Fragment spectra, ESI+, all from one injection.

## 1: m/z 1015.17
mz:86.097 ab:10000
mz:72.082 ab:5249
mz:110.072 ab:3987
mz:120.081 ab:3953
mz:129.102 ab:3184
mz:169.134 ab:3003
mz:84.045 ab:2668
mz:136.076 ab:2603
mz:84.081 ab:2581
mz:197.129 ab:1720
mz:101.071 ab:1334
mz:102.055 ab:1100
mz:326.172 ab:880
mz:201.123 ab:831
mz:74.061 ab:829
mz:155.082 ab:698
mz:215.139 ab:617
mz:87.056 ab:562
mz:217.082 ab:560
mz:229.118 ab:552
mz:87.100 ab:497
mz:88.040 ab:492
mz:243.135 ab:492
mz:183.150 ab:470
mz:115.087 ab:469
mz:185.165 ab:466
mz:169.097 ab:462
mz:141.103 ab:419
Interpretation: By mass alone: 136.076 C8H10NO+, 110.072 C5H8N3+, 102.055 C4H8NO2+, 101.071 C4H9N2O+, 87.056 C3H7N2O+, 86.097 C5H12N+, 84.081 C5H10N+, 84.045 C4H6NO+, 74.061 C3H8NO+, 72.082 C4H10N+. Observed at 514 s.

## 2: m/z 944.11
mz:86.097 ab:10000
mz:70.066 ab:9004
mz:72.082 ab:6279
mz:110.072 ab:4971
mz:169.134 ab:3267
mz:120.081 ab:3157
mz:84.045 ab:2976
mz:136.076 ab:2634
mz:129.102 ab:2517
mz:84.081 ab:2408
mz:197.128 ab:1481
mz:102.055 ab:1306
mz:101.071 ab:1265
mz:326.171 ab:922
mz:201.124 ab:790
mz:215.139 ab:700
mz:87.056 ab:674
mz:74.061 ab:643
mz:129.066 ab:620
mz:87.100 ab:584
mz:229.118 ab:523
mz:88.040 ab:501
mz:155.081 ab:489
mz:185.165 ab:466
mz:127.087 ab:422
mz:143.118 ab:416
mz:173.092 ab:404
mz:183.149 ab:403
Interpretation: By mass alone: 129.066 C5H9N2O2+, 110.072 C5H8N3+, 102.055 C4H8NO2+, 101.071 C4H9N2O+, 88.040 C3H6NO2+, 87.056 C3H7N2O+, 86.097 C5H12N+, 84.081 C5H10N+, 84.045 C4H6NO+, 74.061 C3H8NO+, 72.082 C4H10N+, 70.066 C4H8N+. Observed at 515 s.

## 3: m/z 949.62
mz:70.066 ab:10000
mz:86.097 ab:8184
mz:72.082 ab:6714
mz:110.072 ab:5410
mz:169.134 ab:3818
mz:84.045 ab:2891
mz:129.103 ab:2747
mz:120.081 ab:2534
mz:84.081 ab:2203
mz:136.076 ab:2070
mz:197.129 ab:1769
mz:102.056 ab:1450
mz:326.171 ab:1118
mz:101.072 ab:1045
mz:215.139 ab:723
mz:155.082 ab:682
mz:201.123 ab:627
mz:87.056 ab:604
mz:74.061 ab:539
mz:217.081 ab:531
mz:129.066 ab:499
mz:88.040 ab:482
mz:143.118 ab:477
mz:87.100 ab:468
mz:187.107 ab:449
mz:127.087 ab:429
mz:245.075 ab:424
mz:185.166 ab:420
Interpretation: By mass alone: 155.082 C7H11N2O2+, 136.076 C8H10NO+, 110.072 C5H8N3+, 102.056 C4H8NO2+, 101.072 C4H9N2O+, 87.056 C3H7N2O+, 86.097 C5H12N+, 84.081 C5H10N+, 84.045 C4H6NO+, 74.061 C3H8NO+, 72.082 C4H10N+, 70.066 C4H8N+. Observed at 515 s.

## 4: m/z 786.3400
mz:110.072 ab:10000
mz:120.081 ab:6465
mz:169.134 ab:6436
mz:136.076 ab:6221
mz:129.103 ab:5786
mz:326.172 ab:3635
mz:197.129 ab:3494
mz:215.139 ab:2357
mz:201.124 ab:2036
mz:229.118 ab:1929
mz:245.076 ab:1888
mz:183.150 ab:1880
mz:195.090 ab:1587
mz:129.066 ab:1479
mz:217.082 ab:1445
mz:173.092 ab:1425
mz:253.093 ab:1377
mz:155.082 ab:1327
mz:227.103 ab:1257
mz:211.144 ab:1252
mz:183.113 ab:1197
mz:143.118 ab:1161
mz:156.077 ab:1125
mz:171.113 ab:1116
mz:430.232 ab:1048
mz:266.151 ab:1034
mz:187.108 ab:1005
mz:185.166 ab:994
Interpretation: By mass alone: 173.092 C7H13N2O3+, 156.077 C6H10N3O2+, 136.076 C8H10NO+, 129.066 C5H9N2O2+. Observed at 515 s.

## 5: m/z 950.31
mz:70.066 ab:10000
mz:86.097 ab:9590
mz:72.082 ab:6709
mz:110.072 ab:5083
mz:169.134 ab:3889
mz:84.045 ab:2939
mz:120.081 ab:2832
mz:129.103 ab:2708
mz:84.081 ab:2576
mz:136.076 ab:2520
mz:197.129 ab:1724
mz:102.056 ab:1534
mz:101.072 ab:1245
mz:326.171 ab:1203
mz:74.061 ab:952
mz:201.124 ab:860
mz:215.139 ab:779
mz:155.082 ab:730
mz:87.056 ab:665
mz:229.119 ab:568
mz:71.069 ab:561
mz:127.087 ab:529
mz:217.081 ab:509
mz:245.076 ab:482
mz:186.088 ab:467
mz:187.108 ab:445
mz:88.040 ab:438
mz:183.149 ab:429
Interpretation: By mass alone: 136.076 C8H10NO+, 127.087 C6H11N2O+, 102.056 C4H8NO2+, 101.072 C4H9N2O+, 87.056 C3H7N2O+, 86.097 C5H12N+, 84.081 C5H10N+, 84.045 C4H6NO+, 74.061 C3H8NO+, 72.082 C4H10N+, 70.066 C4H8N+. Observed at 515 s.

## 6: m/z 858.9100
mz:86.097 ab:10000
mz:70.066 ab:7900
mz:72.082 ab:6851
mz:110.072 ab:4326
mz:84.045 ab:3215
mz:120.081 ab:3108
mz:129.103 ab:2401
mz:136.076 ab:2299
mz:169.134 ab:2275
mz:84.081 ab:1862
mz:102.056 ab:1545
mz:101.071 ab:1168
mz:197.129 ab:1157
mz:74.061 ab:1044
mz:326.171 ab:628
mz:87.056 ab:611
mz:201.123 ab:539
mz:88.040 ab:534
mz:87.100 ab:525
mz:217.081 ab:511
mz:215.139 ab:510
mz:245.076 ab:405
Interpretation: By mass alone: 136.076 C8H10NO+, 102.056 C4H8NO2+, 101.071 C4H9N2O+, 88.040 C3H6NO2+, 87.056 C3H7N2O+, 86.097 C5H12N+, 84.081 C5H10N+, 84.045 C4H6NO+, 74.061 C3H8NO+, 72.082 C4H10N+, 70.066 C4H8N+. Observed at 516 s.

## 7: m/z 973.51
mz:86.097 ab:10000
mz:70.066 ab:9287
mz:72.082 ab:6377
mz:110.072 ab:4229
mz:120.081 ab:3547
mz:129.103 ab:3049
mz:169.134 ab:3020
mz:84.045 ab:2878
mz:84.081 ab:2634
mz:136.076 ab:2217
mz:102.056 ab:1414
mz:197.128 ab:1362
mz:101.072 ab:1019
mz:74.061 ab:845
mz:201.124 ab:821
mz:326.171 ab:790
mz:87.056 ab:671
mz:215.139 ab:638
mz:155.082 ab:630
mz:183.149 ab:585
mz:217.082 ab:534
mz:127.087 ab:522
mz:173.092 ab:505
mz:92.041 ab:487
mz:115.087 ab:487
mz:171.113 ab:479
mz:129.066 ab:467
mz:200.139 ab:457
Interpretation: By mass alone: 173.092 C7H13N2O3+, 136.076 C8H10NO+, 127.087 C6H11N2O+, 102.056 C4H8NO2+, 101.072 C4H9N2O+, 87.056 C3H7N2O+, 86.097 C5H12N+, 84.081 C5H10N+, 84.045 C4H6NO+, 74.061 C3H8NO+, 72.082 C4H10N+, 70.066 C4H8N+. Observed at 516 s.

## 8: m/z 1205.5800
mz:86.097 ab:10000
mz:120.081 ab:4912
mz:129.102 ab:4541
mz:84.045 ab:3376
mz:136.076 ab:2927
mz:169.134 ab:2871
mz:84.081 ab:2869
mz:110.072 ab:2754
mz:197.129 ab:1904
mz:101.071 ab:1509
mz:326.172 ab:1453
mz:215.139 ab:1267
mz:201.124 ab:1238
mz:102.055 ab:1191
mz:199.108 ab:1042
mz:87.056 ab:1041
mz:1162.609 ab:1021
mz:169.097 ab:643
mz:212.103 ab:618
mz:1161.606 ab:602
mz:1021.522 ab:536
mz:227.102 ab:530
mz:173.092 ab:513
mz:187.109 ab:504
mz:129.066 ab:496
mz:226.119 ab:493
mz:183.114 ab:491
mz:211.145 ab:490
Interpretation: By mass alone: 173.092 C7H13N2O3+, 102.055 C4H8NO2+, 101.071 C4H9N2O+, 87.056 C3H7N2O+, 86.097 C5H12N+, 84.081 C5H10N+, 84.045 C4H6NO+. Observed at 516 s.

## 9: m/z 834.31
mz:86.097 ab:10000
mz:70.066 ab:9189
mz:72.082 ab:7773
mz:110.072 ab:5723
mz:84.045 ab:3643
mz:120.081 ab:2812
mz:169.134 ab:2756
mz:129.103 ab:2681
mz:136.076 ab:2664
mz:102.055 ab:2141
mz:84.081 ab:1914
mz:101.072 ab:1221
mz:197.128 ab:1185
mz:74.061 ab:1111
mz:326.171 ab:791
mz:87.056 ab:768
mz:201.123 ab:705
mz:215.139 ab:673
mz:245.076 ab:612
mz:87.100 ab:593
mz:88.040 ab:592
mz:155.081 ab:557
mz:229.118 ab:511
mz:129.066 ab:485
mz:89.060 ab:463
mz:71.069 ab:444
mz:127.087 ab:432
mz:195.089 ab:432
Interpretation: By mass alone: 136.076 C8H10NO+, 110.072 C5H8N3+, 102.055 C4H8NO2+, 101.072 C4H9N2O+, 88.040 C3H6NO2+, 87.056 C3H7N2O+, 86.097 C5H12N+, 84.081 C5H10N+, 84.045 C4H6NO+, 74.061 C3H8NO+, 72.082 C4H10N+, 70.066 C4H8N+. Observed at 516 s.

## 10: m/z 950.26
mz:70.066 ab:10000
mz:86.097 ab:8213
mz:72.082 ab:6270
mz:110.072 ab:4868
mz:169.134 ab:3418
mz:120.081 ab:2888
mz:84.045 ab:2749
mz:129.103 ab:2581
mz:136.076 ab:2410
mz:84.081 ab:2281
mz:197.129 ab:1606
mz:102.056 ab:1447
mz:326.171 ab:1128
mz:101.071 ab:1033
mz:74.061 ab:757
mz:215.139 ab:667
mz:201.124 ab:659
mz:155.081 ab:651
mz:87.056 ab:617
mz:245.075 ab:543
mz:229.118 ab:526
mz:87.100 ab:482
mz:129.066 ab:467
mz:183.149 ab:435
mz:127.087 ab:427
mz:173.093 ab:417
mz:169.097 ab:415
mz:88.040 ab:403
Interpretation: By mass alone: 110.072 C5H8N3+, 102.056 C4H8NO2+, 101.071 C4H9N2O+, 87.056 C3H7N2O+, 86.097 C5H12N+, 84.081 C5H10N+, 84.045 C4H6NO+, 74.061 C3H8NO+, 72.082 C4H10N+, 70.066 C4H8N+. Observed at 516 s.

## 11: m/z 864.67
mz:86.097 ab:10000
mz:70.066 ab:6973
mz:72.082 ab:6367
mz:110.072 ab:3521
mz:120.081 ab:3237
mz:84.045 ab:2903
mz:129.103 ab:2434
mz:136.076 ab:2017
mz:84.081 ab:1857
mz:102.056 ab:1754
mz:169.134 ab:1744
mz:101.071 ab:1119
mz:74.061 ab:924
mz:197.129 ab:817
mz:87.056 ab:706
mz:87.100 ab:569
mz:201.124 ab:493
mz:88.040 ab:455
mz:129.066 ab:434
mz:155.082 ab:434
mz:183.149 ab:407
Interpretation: By mass alone: 136.076 C8H10NO+, 102.056 C4H8NO2+, 101.071 C4H9N2O+, 87.056 C3H7N2O+, 86.097 C5H12N+, 84.081 C5H10N+, 84.045 C4H6NO+, 74.061 C3H8NO+, 72.082 C4H10N+, 70.066 C4H8N+. Observed at 517 s.

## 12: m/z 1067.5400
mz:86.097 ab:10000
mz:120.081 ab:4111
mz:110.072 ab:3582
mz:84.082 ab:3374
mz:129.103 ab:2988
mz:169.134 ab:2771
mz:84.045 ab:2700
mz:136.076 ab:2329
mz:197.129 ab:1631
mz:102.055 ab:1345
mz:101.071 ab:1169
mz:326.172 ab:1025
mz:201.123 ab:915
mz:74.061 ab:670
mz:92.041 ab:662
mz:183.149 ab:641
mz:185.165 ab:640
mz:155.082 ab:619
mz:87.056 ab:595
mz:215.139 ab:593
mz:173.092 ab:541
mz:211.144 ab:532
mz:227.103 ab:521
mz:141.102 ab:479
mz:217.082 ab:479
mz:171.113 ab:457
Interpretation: By mass alone: 173.092 C7H13N2O3+, 155.082 C7H11N2O2+, 136.076 C8H10NO+, 102.055 C4H8NO2+, 101.071 C4H9N2O+, 87.056 C3H7N2O+, 86.097 C5H12N+, 84.082 C5H10N+, 84.045 C4H6NO+, 74.061 C3H8NO+. Observed at 517 s.

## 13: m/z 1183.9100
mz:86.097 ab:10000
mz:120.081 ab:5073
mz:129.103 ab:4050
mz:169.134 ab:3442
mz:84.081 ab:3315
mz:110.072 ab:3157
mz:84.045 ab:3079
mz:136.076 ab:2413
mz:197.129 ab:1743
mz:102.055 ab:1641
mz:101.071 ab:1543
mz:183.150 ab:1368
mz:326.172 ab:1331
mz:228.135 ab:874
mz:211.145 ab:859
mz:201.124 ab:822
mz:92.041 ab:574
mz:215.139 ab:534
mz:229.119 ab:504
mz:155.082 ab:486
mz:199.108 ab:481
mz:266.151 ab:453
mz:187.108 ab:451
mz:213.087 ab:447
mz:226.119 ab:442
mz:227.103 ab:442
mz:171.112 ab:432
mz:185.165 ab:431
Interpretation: By mass alone: 136.076 C8H10NO+, 110.072 C5H8N3+, 102.055 C4H8NO2+, 101.071 C4H9N2O+, 86.097 C5H12N+, 84.081 C5H10N+, 84.045 C4H6NO+. Observed at 518 s.

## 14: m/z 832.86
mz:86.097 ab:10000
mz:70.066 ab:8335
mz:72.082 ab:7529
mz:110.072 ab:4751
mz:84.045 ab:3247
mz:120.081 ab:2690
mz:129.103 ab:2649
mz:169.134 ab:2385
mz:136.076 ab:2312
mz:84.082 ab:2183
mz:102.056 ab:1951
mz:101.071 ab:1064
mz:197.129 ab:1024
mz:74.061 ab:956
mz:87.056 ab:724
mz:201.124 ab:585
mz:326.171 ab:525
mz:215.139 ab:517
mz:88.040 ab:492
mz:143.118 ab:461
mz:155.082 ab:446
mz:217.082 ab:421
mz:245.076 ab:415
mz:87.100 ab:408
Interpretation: By mass alone: 136.076 C8H10NO+, 102.056 C4H8NO2+, 101.071 C4H9N2O+, 87.056 C3H7N2O+, 86.097 C5H12N+, 84.082 C5H10N+, 84.045 C4H6NO+, 74.061 C3H8NO+, 72.082 C4H10N+, 70.066 C4H8N+. Observed at 518 s.

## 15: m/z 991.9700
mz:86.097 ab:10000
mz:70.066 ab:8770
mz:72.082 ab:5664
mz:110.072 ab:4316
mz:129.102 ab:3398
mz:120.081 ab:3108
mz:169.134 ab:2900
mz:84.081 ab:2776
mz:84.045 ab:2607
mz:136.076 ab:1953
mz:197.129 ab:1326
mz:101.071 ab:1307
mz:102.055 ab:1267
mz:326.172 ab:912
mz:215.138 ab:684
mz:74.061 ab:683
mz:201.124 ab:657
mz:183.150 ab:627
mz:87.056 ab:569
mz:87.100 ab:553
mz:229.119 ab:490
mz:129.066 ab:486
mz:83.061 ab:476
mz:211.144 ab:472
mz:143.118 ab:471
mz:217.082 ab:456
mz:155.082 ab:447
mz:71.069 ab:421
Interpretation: By mass alone: 136.076 C8H10NO+, 110.072 C5H8N3+, 102.055 C4H8NO2+, 101.071 C4H9N2O+, 87.056 C3H7N2O+, 86.097 C5H12N+, 84.081 C5H10N+, 84.045 C4H6NO+, 74.061 C3H8NO+, 72.082 C4H10N+, 70.066 C4H8N+. Observed at 518 s.

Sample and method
Species: Nostoc punctiforme
MS platform: Q Exactive
Preparation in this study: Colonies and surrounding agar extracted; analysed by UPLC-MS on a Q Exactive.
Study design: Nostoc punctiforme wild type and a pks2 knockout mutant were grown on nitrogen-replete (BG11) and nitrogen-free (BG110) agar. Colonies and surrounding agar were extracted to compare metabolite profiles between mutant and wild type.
Genotype: pks2 knockout
Strain: ATCC 29133 (PCC 73102)
Title: Nostoc punctiforme ATCC 29133
Accession: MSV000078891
